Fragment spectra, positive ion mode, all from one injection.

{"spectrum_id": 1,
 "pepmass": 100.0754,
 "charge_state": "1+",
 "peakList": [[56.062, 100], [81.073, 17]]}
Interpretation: Tentative composition C5H10NO+. Estimated probability 0.58. Retention time: 8.5 min.

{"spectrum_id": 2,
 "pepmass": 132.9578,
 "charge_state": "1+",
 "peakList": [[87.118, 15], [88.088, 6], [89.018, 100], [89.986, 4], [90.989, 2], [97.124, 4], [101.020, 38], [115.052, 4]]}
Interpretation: Reads as inorganic or metal-containing ion. A better scan would help confirm this. Estimated probability 0.65. Retention time: 8.5 min.

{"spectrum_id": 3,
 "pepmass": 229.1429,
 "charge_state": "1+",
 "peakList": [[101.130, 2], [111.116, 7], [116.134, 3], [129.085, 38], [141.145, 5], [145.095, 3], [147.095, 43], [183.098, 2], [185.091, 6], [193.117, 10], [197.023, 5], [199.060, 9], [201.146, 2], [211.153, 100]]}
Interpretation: Tentative composition C12H21O4+. A better scan would help confirm this. Much of the strong signal is not assigned to this ion. Retention time: 8.5 min.

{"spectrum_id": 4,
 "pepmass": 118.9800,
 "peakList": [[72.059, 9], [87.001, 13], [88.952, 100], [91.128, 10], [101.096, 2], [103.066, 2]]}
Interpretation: Reads as inorganic or metal-containing ion. A better scan would help confirm this. Estimated probability 0.78. Retention time: 8.5 min.

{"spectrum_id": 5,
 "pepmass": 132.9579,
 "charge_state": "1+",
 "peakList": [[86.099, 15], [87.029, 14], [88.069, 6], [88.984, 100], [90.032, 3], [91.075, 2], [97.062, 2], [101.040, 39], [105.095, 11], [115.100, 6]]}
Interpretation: Reads as inorganic or metal-containing ion. A better scan would help confirm this. Estimated probability 0.66. Retention time: 8.5 min.

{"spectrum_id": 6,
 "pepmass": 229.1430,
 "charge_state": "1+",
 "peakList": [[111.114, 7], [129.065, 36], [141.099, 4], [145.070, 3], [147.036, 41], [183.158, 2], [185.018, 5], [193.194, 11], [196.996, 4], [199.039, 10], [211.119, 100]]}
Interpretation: Tentative composition C12H21O4+. A better scan would help confirm this. Much of the strong signal is not assigned to this ion. Retention time: 8.5 min.

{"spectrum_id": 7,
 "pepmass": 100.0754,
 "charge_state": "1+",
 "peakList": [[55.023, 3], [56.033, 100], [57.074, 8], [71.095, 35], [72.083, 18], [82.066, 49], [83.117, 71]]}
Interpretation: Tentative composition C5H10NO+. Much of the strong signal is not assigned to this ion. Retention time: 8.6 min.

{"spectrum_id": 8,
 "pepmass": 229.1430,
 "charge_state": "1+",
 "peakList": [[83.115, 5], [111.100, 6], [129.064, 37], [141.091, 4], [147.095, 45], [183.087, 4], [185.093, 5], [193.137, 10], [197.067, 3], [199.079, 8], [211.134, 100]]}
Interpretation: Tentative composition C12H21O4+. A better scan would help confirm this. Estimated probability 0.73. Retention time: 8.6 min.
Peak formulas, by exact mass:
  211.134 C12H19O3+ loss of H2O

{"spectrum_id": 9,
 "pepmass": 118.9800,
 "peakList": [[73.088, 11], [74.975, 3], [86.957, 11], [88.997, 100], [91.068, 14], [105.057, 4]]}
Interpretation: Reads as inorganic or metal-containing ion. A better scan would help confirm this. Estimated probability 0.78. Retention time: 8.6 min.

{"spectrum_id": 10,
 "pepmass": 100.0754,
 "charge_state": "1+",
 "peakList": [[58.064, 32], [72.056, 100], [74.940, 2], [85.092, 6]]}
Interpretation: Tentative composition C5H10NO+. Estimated probability 0.85. Retention time: 8.6 min.
Ranked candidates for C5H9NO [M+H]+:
  1,2-dimethylazetidin-3-one, CC1C(=O)CN1C 0.08
  2-ethylazetidin-3-one, CCC1NCC1=O 0.06
  4-methylpyrrolidin-3-one, CC1CNCC1=O 0.04
  none of these 0.82
Peak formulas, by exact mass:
  58.064 C3H8N+ loss of C2H2O

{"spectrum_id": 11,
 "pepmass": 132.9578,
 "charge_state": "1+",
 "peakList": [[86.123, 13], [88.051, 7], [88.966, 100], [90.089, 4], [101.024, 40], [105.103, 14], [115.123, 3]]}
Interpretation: Reads as inorganic or metal-containing ion. A better scan would help confirm this. Estimated probability 0.68. Retention time: 8.6 min.

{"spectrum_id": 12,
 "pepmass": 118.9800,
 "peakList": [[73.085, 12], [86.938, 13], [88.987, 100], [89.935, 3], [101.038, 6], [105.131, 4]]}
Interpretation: Reads as inorganic or metal-containing ion. A better scan would help confirm this. Estimated probability 0.78. Retention time: 8.6 min.

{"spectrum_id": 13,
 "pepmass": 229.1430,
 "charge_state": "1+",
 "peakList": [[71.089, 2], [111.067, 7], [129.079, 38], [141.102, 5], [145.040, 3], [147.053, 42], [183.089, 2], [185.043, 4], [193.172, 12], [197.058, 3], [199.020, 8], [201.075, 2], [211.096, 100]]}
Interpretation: Composition C12H21O4+; not identified further. A better scan would help confirm this. Much of the strong signal is not assigned to this ion. Retention time: 8.6 min.

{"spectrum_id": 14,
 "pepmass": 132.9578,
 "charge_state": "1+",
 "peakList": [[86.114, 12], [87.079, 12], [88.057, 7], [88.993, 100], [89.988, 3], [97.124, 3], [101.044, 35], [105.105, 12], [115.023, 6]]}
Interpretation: Reads as inorganic or metal-containing ion. A better scan would help confirm this. Estimated probability 0.68. Retention time: 8.6 min.

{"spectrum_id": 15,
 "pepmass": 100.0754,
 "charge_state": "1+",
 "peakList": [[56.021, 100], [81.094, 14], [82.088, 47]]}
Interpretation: Tentative composition C5H10NO+. A better scan would help confirm this. Much of the strong signal is not assigned to this ion. Retention time: 8.6 min.

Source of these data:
Organism or sample type: Homo sapiens
Instrument: LTQ Orbitrap Velos (Thermo Scientific)
Material: maternal plasma
Study: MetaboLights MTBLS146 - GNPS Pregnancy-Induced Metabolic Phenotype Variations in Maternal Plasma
